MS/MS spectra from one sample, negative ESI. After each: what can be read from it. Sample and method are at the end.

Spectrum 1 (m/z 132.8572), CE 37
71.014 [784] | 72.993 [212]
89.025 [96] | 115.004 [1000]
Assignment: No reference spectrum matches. Formula: undetermined. The spectrum may be mixed. Eluted at 24.0 min.

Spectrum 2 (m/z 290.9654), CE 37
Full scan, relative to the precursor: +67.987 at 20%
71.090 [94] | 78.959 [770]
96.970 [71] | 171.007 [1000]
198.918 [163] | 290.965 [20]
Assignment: Best ion formula, uncertain: C3H10NaO10P2-. This ion alone may not settle the call. Some main peaks are unassigned, so the spectrum may be mixed. Eluted at 23.3 min.

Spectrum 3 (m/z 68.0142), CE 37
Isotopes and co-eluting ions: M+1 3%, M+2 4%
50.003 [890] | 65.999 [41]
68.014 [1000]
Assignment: Best ion formula, uncertain: C3H2NO-. This ion alone may not settle the call. Eluted at 23.4 min.

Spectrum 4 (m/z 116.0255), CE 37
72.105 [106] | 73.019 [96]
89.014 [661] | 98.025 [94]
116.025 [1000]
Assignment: Ion C6H2N3-, likely [M-H]- of C6H3N3; structure open. The spectrum may be mixed. Eluted at 23.6 min.

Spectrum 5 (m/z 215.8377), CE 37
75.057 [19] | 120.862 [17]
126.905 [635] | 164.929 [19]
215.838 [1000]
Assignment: Reads as inorganic or metal-containing ion. Eluted at 23.2 min.

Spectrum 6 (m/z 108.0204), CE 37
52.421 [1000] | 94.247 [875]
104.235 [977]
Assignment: Ion formula C4H2N3O-; adduct and structure open. This scan alone may not settle the call. Some main peaks are unassigned, so the spectrum may be mixed. Eluted at 24.2 min.

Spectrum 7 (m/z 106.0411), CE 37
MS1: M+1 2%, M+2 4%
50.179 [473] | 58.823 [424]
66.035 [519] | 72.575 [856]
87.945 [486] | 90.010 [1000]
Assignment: Ion formula C5H4N3-; adduct and structure open. Some main peaks are unassigned, so the spectrum may be mixed. Eluted at 23.5 min.

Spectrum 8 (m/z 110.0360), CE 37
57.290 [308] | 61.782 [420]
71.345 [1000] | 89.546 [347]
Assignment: Best ion formula, uncertain: C4H4N3O-. This ion alone may not settle the call. Some main peaks are unassigned, so the spectrum may be mixed. Eluted at 23.7 min.

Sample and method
Species: Mus musculus
Mass spectrometer: Thermo Q Exactive Plus Orbitrap
Study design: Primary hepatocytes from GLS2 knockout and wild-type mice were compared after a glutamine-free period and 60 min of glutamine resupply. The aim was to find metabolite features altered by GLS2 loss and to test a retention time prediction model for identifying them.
Preparation in this study: Hepatocytes extracted on dry ice with 80:20 methanol:water, dried, reconstituted in acetonitrile:methanol:water; mixed mode HILICpak VT50 2D column, Q Exactive Plus, negative ESI, full MS 65-975 m/z.
This injection: genotype: GLS2 knockout; treatment: 5 mM glutamine resupply after glutamine-free medium; time: 60 min after glutamine; material: primary hepatocytes
Project: GLS2KO vs WT mouse hepatocytes
